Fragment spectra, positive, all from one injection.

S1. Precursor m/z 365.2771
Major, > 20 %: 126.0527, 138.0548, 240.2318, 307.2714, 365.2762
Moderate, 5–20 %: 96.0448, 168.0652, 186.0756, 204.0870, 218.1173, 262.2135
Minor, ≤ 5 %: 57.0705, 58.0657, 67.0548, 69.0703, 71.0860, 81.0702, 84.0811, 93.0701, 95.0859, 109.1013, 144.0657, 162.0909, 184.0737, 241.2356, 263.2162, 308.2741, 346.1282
Likely Lauramidopropyl betaine, CCCCCCCCCCCC(=O)NCCC[N+](C)(C)CC(=O)[O-] or a close isomer (C19H38N2O3, [M+Na]+). Eluted at 2.6 min.
Structure candidates for C19H38N2O3 [M+Na]+, most likely first: Lauramidopropyl betaine, CCCCCCCCCCCC(=O)NCCC[N+](C)(C)CC(=O)[O-] 90%; other 10%
Annotated peaks: 365.2762 = precursor; 240.2318 = C15H30NO+; 162.0909 = C10H12NO+; 144.0657 = C6H10NO3+; 138.0548 = C7H8NO2+; 126.0527 = C4H9NNaO2+; 109.1013 = C8H13+; 96.0448 = C5H6NO+; 95.0859 = C7H11+; 93.0701 = C7H9+; 84.0811 = C5H10N+; 81.0702 = C6H9+; 71.0860 = C5H11+; 69.0703 = C5H9+; 67.0548 = C5H7+; 58.0657 = C3H8N+; 57.0705 = C4H9+

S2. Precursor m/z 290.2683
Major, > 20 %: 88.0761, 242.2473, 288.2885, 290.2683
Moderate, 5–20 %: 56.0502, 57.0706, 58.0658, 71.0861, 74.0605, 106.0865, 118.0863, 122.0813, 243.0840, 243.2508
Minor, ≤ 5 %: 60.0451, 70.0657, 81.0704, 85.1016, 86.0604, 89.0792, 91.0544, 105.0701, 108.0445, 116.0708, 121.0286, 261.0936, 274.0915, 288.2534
Likely formula C16H35NO3 ([M+H]+, ion C16H36NO3+). Likely class: Organonitrogen compounds. Eluted at 2.6 min.
Structure candidates for C16H35NO3 [M+H]+, most likely first: N,N-bis(2-hydroxyethyl)dodecan-1-amine oxide, CCCCCCCCCCCC[N+]([O-])(CCO)CCO 49%; other 51%
Annotated peaks: 290.2683 = precursor; 122.0813 = C4H12NO3+; 118.0863 = C5H12NO2+; 116.0708 = C5H10NO2+; 106.0865 = C4H12NO2+; 105.0701 = C8H9+; 91.0544 = C7H7+; 88.0761 = C4H10NO+; 86.0604 = C4H8NO+; 85.1016 = C6H13+; 81.0704 = C6H9+; 74.0605 = C3H8NO+; 71.0861 = C5H11+; 70.0657 = C4H8N+; 60.0451 = C2H6NO+; 58.0658 = C3H8N+; 57.0706 = C4H9+; 56.0502 = C3H6N+

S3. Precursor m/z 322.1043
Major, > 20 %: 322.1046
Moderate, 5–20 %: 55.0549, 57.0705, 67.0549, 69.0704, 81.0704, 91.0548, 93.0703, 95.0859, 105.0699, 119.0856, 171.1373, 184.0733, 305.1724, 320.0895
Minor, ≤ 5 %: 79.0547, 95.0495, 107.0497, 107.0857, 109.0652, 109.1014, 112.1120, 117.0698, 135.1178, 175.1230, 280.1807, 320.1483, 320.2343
By mass alone: 135.1178 C10H15+, 119.0856 C9H11+, 117.0698 C9H9+, 112.1120 C7H14N+, 109.1014 C8H13+, 109.0652 C7H9O+, 107.0857 C8H11+, 107.0497 C7H7O+, 105.0699 C8H9+, 95.0859 C7H11+, 95.0495 C6H7O+, 93.0703 C7H9+, 91.0548 C7H7+, 81.0704 C6H9+, 79.0547 C6H7+, 69.0704 C5H9+, 67.0549 C5H7+, 57.0705 C4H9+, 55.0549 C4H7+. Possible markers: 91.0548 (benzyl or tropylium). Tentative formulas, best first: C12H21NO7P+ (82% of fragment height). Eluted at 2.6 min.

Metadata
Organism: Mus musculus
Acquired on: Q Exactive
Method: C8 column, positive mode, Q Exactive
Run type: standard
Title: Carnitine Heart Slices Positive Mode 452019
